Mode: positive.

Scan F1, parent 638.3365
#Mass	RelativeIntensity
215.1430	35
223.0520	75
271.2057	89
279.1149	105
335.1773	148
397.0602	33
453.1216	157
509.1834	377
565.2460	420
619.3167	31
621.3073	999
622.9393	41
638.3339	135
Ion formula probably C33H54NO7P2+. (p = 0.59). Retention time: 4.9 min.
Fragment ions: 223.0520: C11H12O3P+ | 271.2057: C19H27O+ | 453.1216: C21H27O7P2+ | 509.1834: C25H35O7P2+ | 565.2460: C29H43O7P2+ loss of C4H11N | 621.3073: C33H51O7P2+ loss of NH3 | 638.3339: C33H54NO7P2+ (precursor)
Structure candidates for C33H50O7P2 [M+NH4]+, most likely first: CC(C)(C)c1ccc(OP2OCC3(CO2)COP(=O)(Oc2ccc(C(C)(C)C)cc2C(C)(C)C)OC3)c(C(C)(C)C)c1: 39% | something else: 61%

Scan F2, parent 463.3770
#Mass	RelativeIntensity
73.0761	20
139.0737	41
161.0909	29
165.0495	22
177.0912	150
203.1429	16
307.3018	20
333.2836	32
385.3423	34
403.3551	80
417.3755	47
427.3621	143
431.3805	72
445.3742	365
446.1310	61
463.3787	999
The ion is C29H51O4+. This scan alone may not settle the call. Retention time: 5.1 min.

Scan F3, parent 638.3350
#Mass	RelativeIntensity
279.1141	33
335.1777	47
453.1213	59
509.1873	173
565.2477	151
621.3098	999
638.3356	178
Ion formula probably C33H54NO7P2+. (p = 0.59). Retention time: 5.1 min.
Fragment ions: 453.1213: C21H27O7P2+ | 509.1873: C25H35O7P2+ | 565.2477: C29H43O7P2+ loss of C4H11N | 621.3098: C33H51O7P2+ loss of NH3 | 638.3356: C33H54NO7P2+ (precursor)
Structure candidates for C33H50O7P2 [M+NH4]+, most likely first: CC(C)(C)c1ccc(OP2OCC3(CO2)COP(=O)(Oc2ccc(C(C)(C)C)cc2C(C)(C)C)OC3)c(C(C)(C)C)c1: 39% | something else: 61%

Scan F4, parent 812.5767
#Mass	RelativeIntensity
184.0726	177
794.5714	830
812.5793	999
C45H83NO9P+; most likely C45H82NO9P as [M+H]+. No structure assigned. Class: Glycerophospholipids. (p = 0.87). Retention time: 5.1 min.
Fragment ions: 184.0726: C5H15NO4P+ | 794.5714: C45H81NO8P+ loss of H2O | 812.5793: C45H83NO9P+ (precursor)

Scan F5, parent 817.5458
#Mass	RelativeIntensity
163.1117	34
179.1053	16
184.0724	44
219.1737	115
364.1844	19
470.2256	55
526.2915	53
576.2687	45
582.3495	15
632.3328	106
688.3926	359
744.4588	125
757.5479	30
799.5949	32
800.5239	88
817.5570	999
Ion formula probably C48H73N4O7+. This scan alone may not settle the call. (p = 0.65). Retention time: 5.1 min.
Fragment ions: 163.1117: C11H15O+ | 184.0724: C7H10N3O3+ | 219.1737: C15H23O+ | 364.1844: C18H26N3O5+ | 470.2256: C25H32N3O6+ | 576.2687: C32H38N3O7+ | 582.3495: C33H48N3O6+ | 632.3328: C36H46N3O7+ | 688.3926: C40H54N3O7+ | 744.4588: C44H62N3O7+ loss of C4H11N | 800.5239: C48H70N3O7+ loss of NH3 | 817.5570: C48H73N4O7+ (precursor)

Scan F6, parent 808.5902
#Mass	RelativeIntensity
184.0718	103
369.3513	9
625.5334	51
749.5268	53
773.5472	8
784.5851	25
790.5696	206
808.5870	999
C46H83NO8P+; most likely C46H82NO8P as [M+H]+. No structure assigned. Class: Glycerophospholipids. (p = 0.82). Retention time: 5.2 min.
Fragment ions: 184.0718: C9H12O4+• | 369.3513: C27H45+ | 773.5472: C46H78O7P+ loss of H2O + NH3 | 790.5696: C46H81NO7P+ loss of H2O | 808.5870: C46H83NO8P+ (precursor)

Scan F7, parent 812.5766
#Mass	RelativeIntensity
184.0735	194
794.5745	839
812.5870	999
C45H83NO9P+; most likely C45H82NO9P as [M+H]+. No structure assigned. Class: Glycerophospholipids. This scan alone may not settle the call. (p = 0.81). Retention time: 5.3 min.
Fragment ions: 184.0735: C5H15NO4P+ | 794.5745: C45H81NO8P+ loss of H2O | 812.5870: C45H83NO9P+ (precursor)

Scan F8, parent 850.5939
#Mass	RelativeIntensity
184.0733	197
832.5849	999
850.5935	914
A weak lead: PC 40:6;O, C48H84NO9P, [M+H]+. (p = 0.53). Retention time: 5.4 min.
Fragment ions: 184.0733: C5H15NO4P+ | 832.5849: C48H83NO8P+ loss of H2O | 850.5935: C48H85NO9P+ (precursor)

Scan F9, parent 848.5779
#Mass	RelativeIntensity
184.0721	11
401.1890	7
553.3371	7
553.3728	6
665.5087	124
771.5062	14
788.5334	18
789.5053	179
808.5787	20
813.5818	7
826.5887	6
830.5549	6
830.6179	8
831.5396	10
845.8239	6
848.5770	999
Likely the lipid PC 38:4;O (C46H84NO9P, [M+Na]+). (p = 0.85). Retention time: 5.5 min.
Fragment ions: 788.5334: C44H78NaO8P+• | 789.5053: C43H75NaO9P+ loss of C3H9N | 848.5770: C46H84NNaO9P+ (precursor)

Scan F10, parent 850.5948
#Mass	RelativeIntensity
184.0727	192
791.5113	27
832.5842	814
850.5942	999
A weak lead: PC 40:6;O, C48H84NO9P, [M+H]+. (p = 0.53). Retention time: 5.6 min.
Fragment ions: 184.0727: C5H15NO4P+ | 832.5842: C48H83NO8P+ loss of H2O | 850.5942: C48H85NO9P+ (precursor)

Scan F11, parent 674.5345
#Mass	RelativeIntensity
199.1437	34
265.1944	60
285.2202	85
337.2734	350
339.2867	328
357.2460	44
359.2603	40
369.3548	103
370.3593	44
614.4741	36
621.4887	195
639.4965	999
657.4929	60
Ion formula probably C41H72NO6+. Retention time: 5.7 min.
Fragment ions: 265.1944: C20H25+ | 285.2202: C20H29O+ | 337.2734: C21H37O3+ | 621.4887: C41H65O4+ loss of 2 H2O + NH3 | 639.4965: C41H67O5+ loss of H2O + NH3

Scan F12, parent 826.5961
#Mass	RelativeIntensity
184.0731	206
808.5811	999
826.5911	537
C46H85NO9P+; most likely C46H84NO9P as [M+H]+. No structure assigned. Class: Glycerophospholipids. (p = 0.84). Retention time: 5.7 min.
Fragment ions: 184.0731: C5H15NO4P+ | 808.5811: C46H83NO8P+ loss of H2O | 826.5911: C46H85NO9P+ (precursor)

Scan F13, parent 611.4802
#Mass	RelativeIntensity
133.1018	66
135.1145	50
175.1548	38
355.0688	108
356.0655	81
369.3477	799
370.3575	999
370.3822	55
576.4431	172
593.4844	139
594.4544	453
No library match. No confident formula. Losses from the precursor: NH3 to 594.4544, H2O + NH3 to 576.4431. Fragments with one fitting formula: 133.1018 C10H13+. Retention time: 6.4 min.

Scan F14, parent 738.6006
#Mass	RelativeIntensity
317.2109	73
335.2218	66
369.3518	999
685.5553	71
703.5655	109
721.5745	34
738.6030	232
Tentatively CCCCCC(O)C=CC1C(O)CC(=O)C1CC=CCCCC(=O)OC1CCC2(C)C(=CCC3C2CCC2(C)C(C(C)CCCC(C)C)CCC32)C1 or a related isomer (C47H76O5, [M+NH4]+). Class: Steroids and steroid derivatives. (p = 0.51). Retention time: 7.5 min.
Fragment ions: 317.2109: C20H29O3+ | 335.2218: C20H31O4+ | 369.3518: C27H45+ | 685.5553: C47H73O3+ loss of 2 H2O + NH3 | 703.5655: C47H75O4+ loss of H2O + NH3 | 738.6030: C47H80NO5+ (precursor)
Structure candidates for C47H76O5 [M+NH4]+, most likely first: CCCCCC(O)C=CC1C(O)CC(=O)C1CC=CCCCC(=O)OC1CCC2(C)C(=CCC3C2CCC2(C)C(C(C)CCCC(C)C)CCC32)C1: 30% | something else: 70%

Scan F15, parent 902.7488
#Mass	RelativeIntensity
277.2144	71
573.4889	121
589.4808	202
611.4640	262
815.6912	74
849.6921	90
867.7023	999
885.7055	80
Ion formula probably C55H100NO8+. Retention time: 7.9 min.
Fragment ions: 277.2144: C18H29O2+ | 573.4889: C37H65O4+ | 589.4808: C37H65O5+ | 849.6921: C55H93O6+ loss of 2 H2O + NH3 | 867.7023: C55H95O7+ loss of H2O + NH3

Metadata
Organism: Rattus norvegicus
Time: 52 weeks of diet
Treatment: caloric restriction 40%
Feeding state: Fed
Method: reversed phase LC-QTOF
Material: plasma
Genotype: low capacity runner
Study: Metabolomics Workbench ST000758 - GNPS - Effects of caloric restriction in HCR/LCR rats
Tags: Metabolomics Workbench, ST000758, MS analysis
